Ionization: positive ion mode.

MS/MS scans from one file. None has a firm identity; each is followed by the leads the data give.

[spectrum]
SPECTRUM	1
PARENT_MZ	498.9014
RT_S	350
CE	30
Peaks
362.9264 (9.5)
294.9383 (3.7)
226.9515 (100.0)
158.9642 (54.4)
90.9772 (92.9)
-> Likely salt cluster ion: C7H3O10F6Na6+.

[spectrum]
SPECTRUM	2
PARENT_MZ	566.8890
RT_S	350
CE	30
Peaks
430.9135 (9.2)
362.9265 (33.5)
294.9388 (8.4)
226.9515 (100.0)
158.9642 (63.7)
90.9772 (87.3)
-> Reads as inorganic or metal-containing ion.

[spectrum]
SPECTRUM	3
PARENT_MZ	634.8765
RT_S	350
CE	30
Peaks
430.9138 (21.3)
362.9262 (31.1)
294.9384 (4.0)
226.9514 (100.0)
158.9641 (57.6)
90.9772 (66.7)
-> Reads as inorganic or metal-containing ion.

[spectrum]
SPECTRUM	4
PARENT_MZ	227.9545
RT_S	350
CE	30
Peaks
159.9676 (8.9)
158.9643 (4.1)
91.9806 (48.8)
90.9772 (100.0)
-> Reads as inorganic or metal-containing ion.

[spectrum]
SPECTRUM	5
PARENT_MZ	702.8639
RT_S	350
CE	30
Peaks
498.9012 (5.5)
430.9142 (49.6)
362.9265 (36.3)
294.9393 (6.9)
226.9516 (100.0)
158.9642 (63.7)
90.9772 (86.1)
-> Likely salt cluster ion: C10H10O20Na11+.

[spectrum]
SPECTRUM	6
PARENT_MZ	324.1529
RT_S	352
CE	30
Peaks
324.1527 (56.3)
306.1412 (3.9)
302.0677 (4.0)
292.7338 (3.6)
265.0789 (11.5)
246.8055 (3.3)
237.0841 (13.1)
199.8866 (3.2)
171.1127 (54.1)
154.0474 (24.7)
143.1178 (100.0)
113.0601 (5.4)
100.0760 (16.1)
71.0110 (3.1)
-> Precursor loses C3H9N to 265.0789. By mass alone: 143.1178 C7H15N2O+, 113.0601 C6H9O2+, 100.0760 C5H10NO+.

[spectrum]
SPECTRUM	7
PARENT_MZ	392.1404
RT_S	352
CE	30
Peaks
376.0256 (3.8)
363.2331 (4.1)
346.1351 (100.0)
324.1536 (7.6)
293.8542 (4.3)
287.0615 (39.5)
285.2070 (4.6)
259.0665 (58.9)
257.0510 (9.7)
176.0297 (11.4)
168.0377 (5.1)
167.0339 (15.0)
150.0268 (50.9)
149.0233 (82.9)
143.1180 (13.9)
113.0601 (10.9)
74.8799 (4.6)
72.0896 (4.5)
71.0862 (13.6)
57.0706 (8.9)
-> Precursor loses CH2O2 to 346.1351. By mass alone: 149.0233 C8H5O3+, 143.1180 C7H15N2O+, 113.0601 C6H9O2+. Often a marker: 149.0233 (phthalate); isomers are possible.

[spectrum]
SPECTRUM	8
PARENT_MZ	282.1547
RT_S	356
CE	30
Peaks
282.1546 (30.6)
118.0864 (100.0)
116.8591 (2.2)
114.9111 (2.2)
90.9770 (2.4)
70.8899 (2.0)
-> Ranked ion formulas (unconfirmed): C11H24NO7+ 0.69. By mass alone: 118.0864 C5H12NO2+.

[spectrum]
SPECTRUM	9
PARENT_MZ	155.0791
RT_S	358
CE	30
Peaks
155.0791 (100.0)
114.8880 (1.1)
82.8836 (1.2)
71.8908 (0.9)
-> The ion is C5H12N2NaO2+. This ion alone may not settle the call.

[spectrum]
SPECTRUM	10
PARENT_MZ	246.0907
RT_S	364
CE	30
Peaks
246.0905 (41.7) (precursor)
202.1007 (95.6) (C8H16N3OS+ (loss of CO2))
185.0938 (4.0)
184.0902 (9.0) (C8H14N3S+ (loss of CH2O3))
143.0273 (100.0) (C5H7N2OS+ (loss of C4H9NO2))
125.0169 (54.0) (C5H5N2S+ (loss of C4H11NO3))
123.1170 (2.8)
67.0423 (25.7)
60.0814 (50.4) (C3H10N+ (loss of C6H6N2O3S))
-> [M]+ of C9H16N3O3S; a weak lead is C[N+](C)(C)C(Cc1cnc(SO)[nH]1)C(=O)O or something close to it.
Possible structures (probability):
C[N+](C)(C)C(C(=O)[O-])C(O)c1c[nH]c(=S)[nH]1 as [M+H]+ (27%)
C[N+](C)(C)C(Cc1cnc(SO)[nH]1)C(=O)O as [M]+ (21%)
not listed (52%)

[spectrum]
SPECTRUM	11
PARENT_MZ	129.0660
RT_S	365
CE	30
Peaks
129.0659 (20.4) (precursor)
83.0609 (100.0) (C4H7N2+ (loss of CH2O2))
-> Ion C5H9N2O2+, likely [M+H]+ of C5H8N2O2; structure open.
Possible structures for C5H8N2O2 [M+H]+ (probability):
1,2,5,6-tetrahydropyrimidine-6-carboxylic acid, O=C(O)C1CC=NCN1 (6%)
2-methyl-4,5-dihydro-1H-imidazole-5-carboxylic acid, CC1=NCC(C(=O)O)N1 (6%)
not listed (88%)

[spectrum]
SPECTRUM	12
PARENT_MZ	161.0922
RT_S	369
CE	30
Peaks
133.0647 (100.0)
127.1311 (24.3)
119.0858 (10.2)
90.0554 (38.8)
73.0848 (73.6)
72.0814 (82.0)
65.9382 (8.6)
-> By mass alone: 90.0554 C3H8NO2+, 72.0814 C4H10N+.

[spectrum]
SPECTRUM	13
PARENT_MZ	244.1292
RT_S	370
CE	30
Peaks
244.1283 (4.6) (precursor)
226.1178 (4.8)
224.2428 (2.1)
181.0969 (5.4) (C9H13N2O2+ (loss of CH5NO2))
130.0500 (5.7) (C5H8NO3+ (loss of C5H10N2O))
121.0229 (2.0)
115.0867 (100.0) (C5H11N2O+ (loss of C5H7NO3))
114.0539 (2.1)
84.0449 (7.8) (C4H6NO+ (loss of C6H12N2O3))
70.0658 (31.2) (C4H8N+ (loss of C6H10N2O4))
-> Ion C10H18N3O4+, likely [M+H]+ of C10H17N3O4; structure open.
Possible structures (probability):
NC(CCC(=O)NC1CCCNC1=O)C(=O)O as [M+H]+ (in silico) (14%)
Prolyl-Gamma-glutamate, NC(CCC(=O)NC(=O)C1CCCN1)C(=O)O as [M+H]+ (8%)
N5-((S)-4-Amino-1-carboxybutyl)-glutamine, NCCCC(NC(=O)CCC(N)C(=O)O)C(=O)O as [M+H-H2O]+ (3%)
not listed (75%)

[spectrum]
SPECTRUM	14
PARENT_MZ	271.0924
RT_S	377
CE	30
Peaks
123.0553 (100.0) (C6H7N2O+ (loss of C5H8O5))
106.0290 (3.9)
71.0133 (24.9) (C3H3O2+)
-> Ion C11H15N2O6+, likely [M+H]+ of C11H14N2O6; structure open.

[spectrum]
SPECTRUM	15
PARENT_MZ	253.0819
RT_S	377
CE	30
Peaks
253.0816 (3.6) (precursor)
123.0554 (100.0) (C6H7N2O+ (loss of C5H6O4))
71.0134 (21.7) (C3H3O2+ (loss of C8H10N2O3))
-> Ion C11H13N2O5+, likely [M+H]+ of C11H12N2O5; structure open.

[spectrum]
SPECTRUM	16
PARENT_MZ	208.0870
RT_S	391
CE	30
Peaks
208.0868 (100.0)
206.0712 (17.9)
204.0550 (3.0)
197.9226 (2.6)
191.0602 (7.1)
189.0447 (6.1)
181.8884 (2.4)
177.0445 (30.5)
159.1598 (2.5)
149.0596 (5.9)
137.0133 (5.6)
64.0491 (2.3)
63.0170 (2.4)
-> Precursor loses NH3 to 191.0602, CH5N to 177.0445.

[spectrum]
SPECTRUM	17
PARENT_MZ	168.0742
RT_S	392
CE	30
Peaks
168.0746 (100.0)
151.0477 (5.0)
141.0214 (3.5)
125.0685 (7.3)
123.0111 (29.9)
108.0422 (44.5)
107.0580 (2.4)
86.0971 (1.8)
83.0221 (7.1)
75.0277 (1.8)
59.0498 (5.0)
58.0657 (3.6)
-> Precursor loses NH3 to 151.0477, HNCO to 125.0685. By mass alone: 58.0657 C3H8N+.

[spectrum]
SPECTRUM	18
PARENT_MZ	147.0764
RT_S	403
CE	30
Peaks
147.0764 (2.3) (precursor)
130.0499 (44.4) (C5H8NO3+ (loss of NH3))
123.9644 (40.6)
113.1156 (5.7)
105.9540 (2.0)
102.0553 (2.9)
101.0711 (4.3) (C4H9N2O+ (loss of CH2O2))
84.0449 (100.0) (C4H6NO+ (loss of CH5NO2))
73.0847 (11.7)
72.0813 (11.0) (C4H10N+ (loss of CHNO3))
64.9278 (10.6)
-> [M+H]+ of C5H10N2O3, probably Glutamine, NC(=O)CCC(N)C(=O)O.
Possible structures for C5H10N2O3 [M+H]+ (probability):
Glutamine, NC(=O)CCC(N)C(=O)O (89%)
not listed (11%)

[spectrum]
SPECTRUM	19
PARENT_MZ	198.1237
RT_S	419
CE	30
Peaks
198.1235 (15.5) (precursor)
154.1337 (52.1) (C8H16N3+ (loss of CO2))
95.0608 (100.0) (C5H7N2+ (loss of C4H9NO2))
73.0748 (2.1)
60.0814 (31.4) (C3H10N+ protonated trimethylamine)
-> [M+H]+ of C9H15N3O2, probably Hercynine, C[N+](C)(C)C(Cc1cnc[nH]1)C(=O)[O-].
Possible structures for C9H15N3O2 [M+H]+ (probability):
Hercynine, C[N+](C)(C)C(Cc1cnc[nH]1)C(=O)[O-] (71%)
not listed (29%)

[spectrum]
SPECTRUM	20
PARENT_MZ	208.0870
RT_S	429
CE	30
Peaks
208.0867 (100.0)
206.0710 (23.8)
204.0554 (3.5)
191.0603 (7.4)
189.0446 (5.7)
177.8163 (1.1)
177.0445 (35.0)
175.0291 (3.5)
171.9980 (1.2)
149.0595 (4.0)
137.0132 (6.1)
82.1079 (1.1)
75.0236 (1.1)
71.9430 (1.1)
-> Precursor loses NH3 to 191.0603, CH5N to 177.0445.

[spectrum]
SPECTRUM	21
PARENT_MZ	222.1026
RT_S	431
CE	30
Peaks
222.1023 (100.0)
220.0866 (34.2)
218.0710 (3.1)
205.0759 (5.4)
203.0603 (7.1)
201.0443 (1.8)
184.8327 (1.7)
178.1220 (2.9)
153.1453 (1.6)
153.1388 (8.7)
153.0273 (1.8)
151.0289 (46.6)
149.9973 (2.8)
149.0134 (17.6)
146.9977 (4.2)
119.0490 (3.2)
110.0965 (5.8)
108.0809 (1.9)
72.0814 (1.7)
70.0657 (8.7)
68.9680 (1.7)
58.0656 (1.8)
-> Precursor loses NH3 to 205.0759. By mass alone: 110.0965 C7H12N+, 70.0657 C4H8N+. Often a marker: 70.0657 (proline immonium); isomers are possible.

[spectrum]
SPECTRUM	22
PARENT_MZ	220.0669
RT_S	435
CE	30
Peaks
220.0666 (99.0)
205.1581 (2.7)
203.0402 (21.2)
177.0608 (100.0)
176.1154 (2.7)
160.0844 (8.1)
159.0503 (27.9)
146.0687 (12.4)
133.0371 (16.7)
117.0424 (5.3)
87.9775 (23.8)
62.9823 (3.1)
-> Precursor loses NH3 to 203.0402, HNCO to 177.0608.
